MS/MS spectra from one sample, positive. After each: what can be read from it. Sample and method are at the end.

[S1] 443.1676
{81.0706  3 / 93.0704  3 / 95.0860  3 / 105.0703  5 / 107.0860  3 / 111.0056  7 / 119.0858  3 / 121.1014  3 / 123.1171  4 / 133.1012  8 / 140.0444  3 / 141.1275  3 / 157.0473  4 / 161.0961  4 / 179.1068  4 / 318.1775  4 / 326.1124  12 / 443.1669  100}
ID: Main product ions: 133.1012 C10H13+, 111.0056 C3H4NaO3+. Tentative composition C22H28NaO8+. It comes off at 574 s.

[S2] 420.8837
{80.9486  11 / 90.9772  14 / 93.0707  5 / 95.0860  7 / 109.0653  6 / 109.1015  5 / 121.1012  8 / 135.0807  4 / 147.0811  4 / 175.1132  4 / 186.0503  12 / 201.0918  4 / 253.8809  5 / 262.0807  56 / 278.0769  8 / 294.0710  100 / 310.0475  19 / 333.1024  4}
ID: Reads as inorganic or metal-containing ion. This scan alone may not settle the call. It comes off at 785 s.

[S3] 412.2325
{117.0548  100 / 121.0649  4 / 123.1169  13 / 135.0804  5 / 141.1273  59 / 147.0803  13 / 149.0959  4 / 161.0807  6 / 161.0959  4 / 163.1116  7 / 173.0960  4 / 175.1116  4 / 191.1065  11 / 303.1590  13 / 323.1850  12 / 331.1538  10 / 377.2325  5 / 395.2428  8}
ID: Tentative composition C21H34NO7+. It comes off at 605 s.

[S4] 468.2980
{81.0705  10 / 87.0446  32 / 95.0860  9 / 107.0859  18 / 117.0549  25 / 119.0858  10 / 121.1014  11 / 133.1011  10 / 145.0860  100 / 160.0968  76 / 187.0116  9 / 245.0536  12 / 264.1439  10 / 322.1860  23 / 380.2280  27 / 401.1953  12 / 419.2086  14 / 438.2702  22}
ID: By mass alone: 160.0968 C7H14NO3+, 145.0860 C7H13O3+, 87.0446 C4H7O2+. It comes off at 555 s.

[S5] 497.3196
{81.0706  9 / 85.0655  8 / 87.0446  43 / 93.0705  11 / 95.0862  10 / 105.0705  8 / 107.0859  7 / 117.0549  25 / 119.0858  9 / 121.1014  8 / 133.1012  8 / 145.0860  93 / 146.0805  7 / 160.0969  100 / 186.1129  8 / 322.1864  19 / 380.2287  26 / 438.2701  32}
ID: By mass alone: 160.0969 C7H14NO3+, 145.0860 C7H13O3+, 87.0446 C4H7O2+. It comes off at 569 s.

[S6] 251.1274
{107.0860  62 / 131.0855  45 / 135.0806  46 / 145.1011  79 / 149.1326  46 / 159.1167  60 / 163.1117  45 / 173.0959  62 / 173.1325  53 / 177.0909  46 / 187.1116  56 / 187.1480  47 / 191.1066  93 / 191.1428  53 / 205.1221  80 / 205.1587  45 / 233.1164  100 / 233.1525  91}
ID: Mass differences fit H2O to 233.1164, CH2O2 to 205.1221, C2H4O2 to 191.1066, CH2O2 + H2O to 187.1116. By mass alone: 159.1167 C12H15+, 145.1011 C11H13+, 107.0860 C8H11+. It comes off at 815 s.

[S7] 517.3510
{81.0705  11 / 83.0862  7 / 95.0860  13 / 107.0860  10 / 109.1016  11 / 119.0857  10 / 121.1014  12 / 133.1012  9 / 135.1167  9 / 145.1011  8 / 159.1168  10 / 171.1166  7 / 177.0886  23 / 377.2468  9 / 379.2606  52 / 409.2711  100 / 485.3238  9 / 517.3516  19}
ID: By mass alone: 121.1014 C9H13+, 109.1016 C8H13+, 95.0860 C7H11+. It comes off at 689 s.

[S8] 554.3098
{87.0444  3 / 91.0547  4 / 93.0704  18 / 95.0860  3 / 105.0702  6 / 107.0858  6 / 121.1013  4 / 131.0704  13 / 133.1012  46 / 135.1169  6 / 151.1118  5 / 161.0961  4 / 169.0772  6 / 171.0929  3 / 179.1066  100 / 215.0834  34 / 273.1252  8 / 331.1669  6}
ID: By mass alone: 133.1012 C10H13+, 131.0704 C6H11O3+, 93.0704 C7H9+. It comes off at 610 s.

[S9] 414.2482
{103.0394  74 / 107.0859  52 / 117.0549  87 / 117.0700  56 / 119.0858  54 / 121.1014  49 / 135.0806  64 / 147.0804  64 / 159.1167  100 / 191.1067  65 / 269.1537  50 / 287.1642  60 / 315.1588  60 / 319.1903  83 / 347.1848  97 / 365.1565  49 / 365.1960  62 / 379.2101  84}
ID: Assigned ions: 347.1848 C20H27O5+, 319.1903 C19H27O4+, 159.1167 C12H15+, 117.0549 C5H9O3+. Tentative composition C21H36NO7+. It comes off at 557 s.

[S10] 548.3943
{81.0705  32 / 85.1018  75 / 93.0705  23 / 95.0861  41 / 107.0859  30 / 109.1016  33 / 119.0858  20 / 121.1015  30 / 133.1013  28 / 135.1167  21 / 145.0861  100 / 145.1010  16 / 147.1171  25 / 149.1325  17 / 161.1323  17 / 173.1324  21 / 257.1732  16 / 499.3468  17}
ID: Fragments: 145.0861 C7H13O3+, 95.0861 C7H11+, 85.1018 C6H13+. C32H54NO6+; most likely C32H50O6 as [M+NH4]+. No structure assigned. It comes off at 682 s.

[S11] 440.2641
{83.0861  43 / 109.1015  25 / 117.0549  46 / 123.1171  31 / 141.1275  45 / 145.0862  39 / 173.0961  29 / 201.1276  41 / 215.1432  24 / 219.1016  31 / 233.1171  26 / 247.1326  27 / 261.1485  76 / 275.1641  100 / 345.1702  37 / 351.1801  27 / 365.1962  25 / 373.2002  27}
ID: Assigned ions: 275.1641 C17H23O3+, 261.1485 C16H21O3+. Tentative composition C23H38NO7+. It comes off at 603 s.

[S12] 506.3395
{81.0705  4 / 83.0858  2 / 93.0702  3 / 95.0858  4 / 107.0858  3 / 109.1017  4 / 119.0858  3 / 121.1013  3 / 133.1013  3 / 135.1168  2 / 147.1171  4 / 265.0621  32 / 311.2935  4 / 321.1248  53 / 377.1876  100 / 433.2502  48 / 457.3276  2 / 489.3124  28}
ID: Main product ions: 377.1876 C21H30O4P+, 321.1248 C17H22O4P+. [M+NH4]+ of C29H45O4P; best candidate, uncertain: bis(2,4-ditert-butylphenyl) methyl phosphate, COP(=O)(Oc1ccc(C(C)(C)C)cc1C(C)(C)C)Oc1ccc(C(C)(C)C)cc1C(C)(C)C. It comes off at 721 s.
Possible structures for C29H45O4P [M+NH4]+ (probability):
  63% bis(2,4-ditert-butylphenyl) methyl phosphate, COP(=O)(Oc1ccc(C(C)(C)C)cc1C(C)(C)C)Oc1ccc(C(C)(C)C)cc1C(C)(C)C
  37% other

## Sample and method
Source given for the study: environmental samples
Acquired on: Q Exactive
Preparation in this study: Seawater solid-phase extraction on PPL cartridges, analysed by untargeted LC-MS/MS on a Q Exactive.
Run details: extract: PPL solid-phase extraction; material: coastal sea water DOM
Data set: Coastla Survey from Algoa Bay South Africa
